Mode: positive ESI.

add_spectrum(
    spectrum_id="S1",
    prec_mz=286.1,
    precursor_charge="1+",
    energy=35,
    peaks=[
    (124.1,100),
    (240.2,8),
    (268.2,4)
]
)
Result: Tentative composition C11H16N3O6+. This ion alone may not settle the call. Retention 702 s.

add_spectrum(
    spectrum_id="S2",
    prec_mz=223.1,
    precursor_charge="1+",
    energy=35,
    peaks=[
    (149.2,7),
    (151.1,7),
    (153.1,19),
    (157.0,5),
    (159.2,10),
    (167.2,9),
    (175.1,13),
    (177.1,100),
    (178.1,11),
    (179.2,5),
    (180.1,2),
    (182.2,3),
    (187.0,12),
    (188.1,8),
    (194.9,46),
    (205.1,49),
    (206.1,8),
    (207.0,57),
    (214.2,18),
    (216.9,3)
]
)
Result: Tentative composition C11H15N2O3+. This ion alone may not settle the call. Retention 702 s.

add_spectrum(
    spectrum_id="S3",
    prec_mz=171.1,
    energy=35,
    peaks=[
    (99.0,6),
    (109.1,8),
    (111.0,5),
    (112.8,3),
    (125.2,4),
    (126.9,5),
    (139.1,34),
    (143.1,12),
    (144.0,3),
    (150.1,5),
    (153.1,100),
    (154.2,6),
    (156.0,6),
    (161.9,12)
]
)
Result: Tentative composition C7H11N2O3+. Retention 679 s.

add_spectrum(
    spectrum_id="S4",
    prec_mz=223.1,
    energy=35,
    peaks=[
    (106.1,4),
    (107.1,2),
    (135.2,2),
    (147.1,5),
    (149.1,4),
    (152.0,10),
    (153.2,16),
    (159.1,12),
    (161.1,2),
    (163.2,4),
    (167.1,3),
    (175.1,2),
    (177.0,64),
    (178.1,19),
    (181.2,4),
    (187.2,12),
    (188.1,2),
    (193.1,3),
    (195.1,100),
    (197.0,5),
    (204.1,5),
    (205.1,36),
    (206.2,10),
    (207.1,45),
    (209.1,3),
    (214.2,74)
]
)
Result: Tentative composition C11H15N2O3+. This ion alone may not settle the call. Retention 697 s.

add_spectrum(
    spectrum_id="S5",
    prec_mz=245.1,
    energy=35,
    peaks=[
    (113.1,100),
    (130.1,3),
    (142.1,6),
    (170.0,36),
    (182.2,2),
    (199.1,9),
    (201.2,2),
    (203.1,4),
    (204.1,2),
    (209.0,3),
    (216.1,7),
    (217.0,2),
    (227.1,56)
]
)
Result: Tentative composition C9H13N2O6+. This scan alone may not settle the call. Retention 682 s.

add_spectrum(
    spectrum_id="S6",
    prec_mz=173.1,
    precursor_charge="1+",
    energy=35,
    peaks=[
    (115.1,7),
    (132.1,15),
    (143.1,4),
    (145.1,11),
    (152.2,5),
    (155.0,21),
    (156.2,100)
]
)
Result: Tentative composition C8H17N2O2+. This scan alone may not settle the call. Retention 691 s.

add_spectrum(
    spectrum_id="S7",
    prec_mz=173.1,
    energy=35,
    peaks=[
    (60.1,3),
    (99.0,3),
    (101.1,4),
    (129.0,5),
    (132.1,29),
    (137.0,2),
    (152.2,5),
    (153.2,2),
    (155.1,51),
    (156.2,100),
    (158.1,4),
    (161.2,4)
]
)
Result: Tentative composition C8H17N2O2+. This scan alone may not settle the call. Retention 693 s.

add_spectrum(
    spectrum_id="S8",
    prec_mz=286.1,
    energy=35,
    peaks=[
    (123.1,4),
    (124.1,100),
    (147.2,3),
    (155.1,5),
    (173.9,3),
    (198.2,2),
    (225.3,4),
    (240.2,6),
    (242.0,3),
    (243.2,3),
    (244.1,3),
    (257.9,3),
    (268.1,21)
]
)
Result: Tentative composition C11H16N3O6+. This ion alone may not settle the call. Retention 680 s.

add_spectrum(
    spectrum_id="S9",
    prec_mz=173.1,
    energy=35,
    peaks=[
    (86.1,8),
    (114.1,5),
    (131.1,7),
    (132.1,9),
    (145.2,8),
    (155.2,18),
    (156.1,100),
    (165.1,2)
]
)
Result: Tentative composition C8H17N2O2+. This scan alone may not settle the call. Retention 690 s.

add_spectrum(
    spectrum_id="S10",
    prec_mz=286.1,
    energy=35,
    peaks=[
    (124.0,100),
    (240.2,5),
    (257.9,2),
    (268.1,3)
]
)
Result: Tentative composition C11H16N3O6+. This ion alone may not settle the call. Retention 701 s.

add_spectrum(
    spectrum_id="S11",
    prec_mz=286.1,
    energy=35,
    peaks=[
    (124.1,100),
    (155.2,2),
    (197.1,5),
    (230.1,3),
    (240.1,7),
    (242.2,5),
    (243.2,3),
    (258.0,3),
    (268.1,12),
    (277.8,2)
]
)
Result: Tentative composition C11H16N3O6+. This ion alone may not settle the call. Retention 682 s.

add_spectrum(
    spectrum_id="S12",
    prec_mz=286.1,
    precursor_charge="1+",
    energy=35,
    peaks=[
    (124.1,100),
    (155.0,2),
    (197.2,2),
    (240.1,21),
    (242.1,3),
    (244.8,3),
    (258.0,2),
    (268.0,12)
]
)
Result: Tentative composition C11H16N3O6+. This ion alone may not settle the call. Retention 704 s.

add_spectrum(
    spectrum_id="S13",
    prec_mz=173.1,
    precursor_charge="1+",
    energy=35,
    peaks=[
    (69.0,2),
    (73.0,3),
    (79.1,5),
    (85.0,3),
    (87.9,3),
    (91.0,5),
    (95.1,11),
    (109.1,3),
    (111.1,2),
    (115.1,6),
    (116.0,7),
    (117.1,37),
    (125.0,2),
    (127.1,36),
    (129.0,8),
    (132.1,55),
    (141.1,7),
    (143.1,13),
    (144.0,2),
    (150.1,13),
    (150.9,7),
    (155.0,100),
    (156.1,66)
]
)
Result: Tentative composition C8H17N2O2+. This ion alone may not settle the call. Retention 700 s.

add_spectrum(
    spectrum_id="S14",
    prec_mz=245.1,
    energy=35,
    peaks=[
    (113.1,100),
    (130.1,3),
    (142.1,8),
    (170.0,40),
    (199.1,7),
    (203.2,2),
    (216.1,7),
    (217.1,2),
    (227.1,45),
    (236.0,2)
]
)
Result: Tentative composition C9H13N2O6+. This scan alone may not settle the call. Retention 686 s.

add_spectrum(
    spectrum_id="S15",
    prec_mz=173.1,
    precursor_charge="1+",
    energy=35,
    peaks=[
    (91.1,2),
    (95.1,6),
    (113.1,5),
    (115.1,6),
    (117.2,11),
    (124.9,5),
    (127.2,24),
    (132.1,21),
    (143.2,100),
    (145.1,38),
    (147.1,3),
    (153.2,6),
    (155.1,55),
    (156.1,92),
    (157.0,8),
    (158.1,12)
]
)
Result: Tentative composition C8H17N2O2+. This scan alone may not settle the call. Retention 695 s.

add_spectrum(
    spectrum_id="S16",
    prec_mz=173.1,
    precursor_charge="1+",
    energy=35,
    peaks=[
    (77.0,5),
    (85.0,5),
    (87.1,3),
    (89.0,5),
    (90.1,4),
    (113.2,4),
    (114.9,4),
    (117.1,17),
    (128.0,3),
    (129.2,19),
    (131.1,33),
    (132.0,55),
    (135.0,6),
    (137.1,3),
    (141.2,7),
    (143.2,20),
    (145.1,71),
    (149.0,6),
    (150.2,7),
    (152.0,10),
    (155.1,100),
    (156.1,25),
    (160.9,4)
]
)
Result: Tentative composition C8H17N2O2+. This ion alone may not settle the call. Retention 698 s.

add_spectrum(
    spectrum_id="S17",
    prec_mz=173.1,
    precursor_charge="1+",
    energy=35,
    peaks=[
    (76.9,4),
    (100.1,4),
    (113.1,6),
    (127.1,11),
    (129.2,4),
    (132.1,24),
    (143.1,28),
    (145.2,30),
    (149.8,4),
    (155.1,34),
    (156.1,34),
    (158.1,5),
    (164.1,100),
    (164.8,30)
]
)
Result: Tentative composition C8H17N2O2+. This scan alone may not settle the call. Retention 697 s.

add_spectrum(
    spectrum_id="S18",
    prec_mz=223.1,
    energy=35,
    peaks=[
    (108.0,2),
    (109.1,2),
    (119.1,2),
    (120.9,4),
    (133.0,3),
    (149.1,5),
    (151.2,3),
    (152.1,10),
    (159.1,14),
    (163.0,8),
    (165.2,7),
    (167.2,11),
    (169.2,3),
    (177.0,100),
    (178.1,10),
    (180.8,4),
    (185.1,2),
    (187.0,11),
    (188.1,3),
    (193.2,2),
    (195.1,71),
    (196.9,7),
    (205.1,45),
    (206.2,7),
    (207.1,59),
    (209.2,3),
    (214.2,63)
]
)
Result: Tentative composition C11H15N2O3+. This ion alone may not settle the call. Retention 701 s.

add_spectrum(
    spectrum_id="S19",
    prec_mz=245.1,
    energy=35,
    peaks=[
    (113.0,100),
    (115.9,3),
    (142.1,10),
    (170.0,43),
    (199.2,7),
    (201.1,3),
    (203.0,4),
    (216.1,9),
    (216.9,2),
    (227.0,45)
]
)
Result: Tentative composition C9H13N2O6+. This scan alone may not settle the call. Retention 680 s.

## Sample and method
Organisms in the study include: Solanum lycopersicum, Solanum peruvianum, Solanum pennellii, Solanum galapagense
Instrument: LTQ-FT (Thermo Fisher Scientific)
Run details: cultivar: LA1589; tissue: fruit; organism: Solanum pimpinellifolium
Project: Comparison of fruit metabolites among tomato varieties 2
